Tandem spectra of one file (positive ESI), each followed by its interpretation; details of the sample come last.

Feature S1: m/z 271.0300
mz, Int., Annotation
92.0505, 181, C6H6N+
93.0524, 45, 
108.0461, 221, 
116.0261, 36, 
117.0304, 26, 
120.9167, 31, 
156.0105, 999, C6H6NO2S+
157.0137, 81, 
179.0406, 29, 
198.0453, 31, 
220.0271, 49, 
247.0631, 36, 
269.1703, 46, 
271.0333, 260, C9H11N4O2S2+ (precursor)
Call: Likely sulfamethizole, Cc1nnc(NS(=O)(=O)c2ccc(N)cc2)s1 (C9H10N4O2S2, [M+H]+). Class: Benzene and substituted derivatives. tR 2.2 min.
Chance of each structure for C9H10N4O2S2 [M+H]+: sulfamethizole, Cc1nnc(NS(=O)(=O)c2ccc(N)cc2)s1 (90%) | something else (10%)

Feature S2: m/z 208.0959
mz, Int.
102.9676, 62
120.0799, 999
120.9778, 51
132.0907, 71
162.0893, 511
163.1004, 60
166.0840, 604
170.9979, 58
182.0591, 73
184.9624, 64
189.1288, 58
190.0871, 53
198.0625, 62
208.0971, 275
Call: Likely N-acetylphenylalanine, CC(=O)NC(Cc1ccccc1)C(=O)O (C11H13NO3, [M+H]+). tR 2.5 min.

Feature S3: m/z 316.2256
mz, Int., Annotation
86.0973, 111, C5H12N+
105.0322, 68, 
149.0586, 999, 
157.1328, 214, C8H17N2O+
159.0941, 84, 
160.1438, 72, C7H18N3O+
185.1283, 356, C9H17N2O2+
186.1275, 185, C13H16N+
246.1924, 97, 
250.9422, 55, 
255.9311, 62, 
261.1402, 68, 
270.0078, 74, 
298.6802, 70, 
Call: Ion C15H30N3O4+, likely [M+H]+ of C15H29N3O4; structure open. This scan alone may not settle the call. tR 2.6 min.
Chance of each structure for C15H29N3O4 [M+H]+: Ala-Leu-Leu, CC(C)CC(NC(=O)C(CC(C)C)NC(=O)C(C)N)C(=O)O (9%) | Ala-Leu-Ile, CCC(C)C(NC(=O)C(CC(C)C)NC(=O)C(C)N)C(=O)O (4%) | Ala-Ile-Ile, CCC(C)C(NC(=O)C(NC(=O)C(C)N)C(C)CC)C(=O)O (3%) | Ala-Ile-Leu, CCC(C)C(NC(=O)C(C)N)C(=O)NC(CC(C)C)C(=O)O (3%) | something else (81%)

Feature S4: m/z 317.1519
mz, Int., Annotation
86.0956, 106, C5H12N+
129.0886, 103, 
131.0003, 103, 
149.0591, 999, C9H9O2+
150.0680, 130, 
161.0670, 96, 
165.0398, 106, 
188.9922, 130, 
223.1159, 120, 
233.0185, 92, 
243.0312, 106, 
277.9701, 123, 
284.1574, 92, 
317.1546, 226, 
Call: Ion C17H21N2O4+, likely [M+H]+ of C17H20N2O4; structure open. This scan alone may not settle the call. tR 2.7 min.

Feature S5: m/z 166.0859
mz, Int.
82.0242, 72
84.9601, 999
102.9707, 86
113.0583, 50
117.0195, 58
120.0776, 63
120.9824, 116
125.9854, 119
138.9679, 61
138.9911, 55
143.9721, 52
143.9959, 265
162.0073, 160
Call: The ion is C9H12NO2+. Some main peaks are unassigned, so the spectrum may be mixed. tR 2.9 min.

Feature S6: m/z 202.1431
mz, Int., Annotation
85.0677, 62, 
86.0961, 372, C5H12N+
112.0324, 80, 
132.1012, 999, C6H14NO2+
156.1422, 290, 
156.9841, 95, 
160.9410, 72, 
162.1192, 74, 
169.0985, 92, 
178.1171, 74, 
178.9767, 64, 
184.0993, 85, 
185.1360, 72, 
202.1436, 223, C10H20NO3+ (precursor)
Call: Ion C10H20NO3+, likely [M+H]+ of C10H19NO3; structure open. This scan alone may not settle the call. tR 3.1 min.

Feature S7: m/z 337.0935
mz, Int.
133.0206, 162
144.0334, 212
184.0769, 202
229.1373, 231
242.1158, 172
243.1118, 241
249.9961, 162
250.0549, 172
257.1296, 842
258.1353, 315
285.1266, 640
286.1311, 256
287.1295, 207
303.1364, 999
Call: Formula: undetermined. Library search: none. tR 3.3 min.

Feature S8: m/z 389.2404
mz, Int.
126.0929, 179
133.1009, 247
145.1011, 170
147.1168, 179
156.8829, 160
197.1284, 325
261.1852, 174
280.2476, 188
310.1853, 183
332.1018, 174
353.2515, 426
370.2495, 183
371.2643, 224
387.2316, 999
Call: Fragments with one fitting formula: 147.1168 C11H15+, 145.1011 C11H13+, 133.1009 C10H13+. Formula: undetermined. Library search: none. tR 3.6 min.

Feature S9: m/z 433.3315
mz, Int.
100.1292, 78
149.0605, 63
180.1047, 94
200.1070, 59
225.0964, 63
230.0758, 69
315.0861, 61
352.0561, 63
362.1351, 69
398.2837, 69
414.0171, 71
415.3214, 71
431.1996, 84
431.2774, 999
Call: Tentative composition C27H45O4+. Some main peaks are unassigned, so the spectrum may be mixed. tR 4.2 min.

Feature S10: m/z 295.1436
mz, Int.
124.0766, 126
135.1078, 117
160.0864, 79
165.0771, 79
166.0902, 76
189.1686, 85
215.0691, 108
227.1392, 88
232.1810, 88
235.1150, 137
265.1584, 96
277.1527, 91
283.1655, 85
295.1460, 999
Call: Tentative composition C18H19N2O2+. This scan alone may not settle the call. tR 4.4 min.

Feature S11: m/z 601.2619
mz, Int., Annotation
133.9669, 75, 
254.1463, 75, 
299.0945, 112, 
299.1386, 999, C17H19N2O3+
300.1186, 69, C12H18N3O6+
300.1456, 173, C14H22NO6+
303.1332, 106, C16H19N2O4+
380.0505, 75, C18H10N3O7+
401.7084, 81, 
420.8059, 73, 
500.2430, 71, 
532.0203, 75, 
547.2191, 92, C29H31N4O7+
558.2163, 69, 
Call: Tentative composition C33H37N4O7+. This scan alone may not settle the call. tR 4.5 min.

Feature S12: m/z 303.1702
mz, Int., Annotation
116.0799, 96, 
120.0816, 150, C8H10N+
134.0950, 82, 
165.1660, 116, 
180.1031, 999, C10H14NO2+
219.1203, 110, 
240.2341, 79, 
283.2207, 123, 
285.1577, 89, C17H21N2O2+
285.1955, 99, 
296.1778, 89, 
301.0637, 82, 
301.1227, 96, 
303.1725, 123, C17H23N2O3+ (precursor)
Call: Tentative composition C17H23N2O3+. tR 4.7 min.

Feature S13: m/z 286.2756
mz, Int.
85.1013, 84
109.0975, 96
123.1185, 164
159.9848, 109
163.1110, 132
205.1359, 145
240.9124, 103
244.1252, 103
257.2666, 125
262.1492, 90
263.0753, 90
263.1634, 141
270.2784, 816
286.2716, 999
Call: Tentative composition C17H36NO2+. tR 5.4 min.

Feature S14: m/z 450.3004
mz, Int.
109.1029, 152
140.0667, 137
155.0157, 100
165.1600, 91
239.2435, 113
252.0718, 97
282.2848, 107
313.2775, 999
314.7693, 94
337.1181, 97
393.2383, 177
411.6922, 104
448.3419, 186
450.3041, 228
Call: Tentative composition C22H45NO6P+. This scan alone may not settle the call. Some main peaks are unassigned, so the spectrum may be mixed. tR 6.1 min.

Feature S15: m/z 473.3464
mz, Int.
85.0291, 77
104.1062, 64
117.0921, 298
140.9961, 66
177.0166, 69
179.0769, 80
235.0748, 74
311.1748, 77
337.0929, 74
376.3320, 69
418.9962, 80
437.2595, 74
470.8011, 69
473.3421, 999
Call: Fragments with one fitting formula: 117.0921 C6H13O2+, 104.1062 C5H14NO+, 85.0291 C4H5O2+. Commonly read as 104.1062 (choline), though other structures fit. Formula: undetermined. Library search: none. tR 6.4 min.

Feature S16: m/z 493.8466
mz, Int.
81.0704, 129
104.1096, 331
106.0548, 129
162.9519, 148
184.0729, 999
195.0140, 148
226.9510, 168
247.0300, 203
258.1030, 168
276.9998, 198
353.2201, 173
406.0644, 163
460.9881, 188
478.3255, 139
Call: Fragments with one fitting formula: 81.0704 C6H9+. Formula: undetermined. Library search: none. tR 6.5 min.

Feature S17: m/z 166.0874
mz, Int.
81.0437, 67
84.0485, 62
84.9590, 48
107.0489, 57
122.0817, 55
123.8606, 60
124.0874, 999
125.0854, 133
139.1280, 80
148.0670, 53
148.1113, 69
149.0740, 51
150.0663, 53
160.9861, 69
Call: Tentative formulas, best first: C9H12NO2+ 0.29. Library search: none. tR 8.9 min.

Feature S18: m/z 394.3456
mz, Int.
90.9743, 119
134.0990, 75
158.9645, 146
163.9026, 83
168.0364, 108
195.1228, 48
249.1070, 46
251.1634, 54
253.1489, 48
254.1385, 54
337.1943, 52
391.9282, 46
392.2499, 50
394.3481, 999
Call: The ion is C28H44N+. This scan alone may not settle the call. tR 8.9 min.

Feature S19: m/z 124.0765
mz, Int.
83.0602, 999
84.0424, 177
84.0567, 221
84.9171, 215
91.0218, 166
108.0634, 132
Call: Tentative composition C7H10NO+. This scan alone may not settle the call. tR 10.1 min.

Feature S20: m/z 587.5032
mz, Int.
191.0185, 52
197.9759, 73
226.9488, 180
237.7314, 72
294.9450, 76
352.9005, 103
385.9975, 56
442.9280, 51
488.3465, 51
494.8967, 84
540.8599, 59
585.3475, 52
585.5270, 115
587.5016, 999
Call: Tentative composition C36H68NaO4+. Another ion of the same compound would help confirm this. tR 10.5 min.

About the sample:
Organism: Homo sapiens
Instrument: impact
Study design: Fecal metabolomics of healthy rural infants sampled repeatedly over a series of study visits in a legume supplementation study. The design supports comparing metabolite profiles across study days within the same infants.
Extract: ethanol-water (9:1)
Time: day 18
Method: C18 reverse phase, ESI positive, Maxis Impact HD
Material: feces
Clinical group: healthy
Title: Malawi Legume Study
Repository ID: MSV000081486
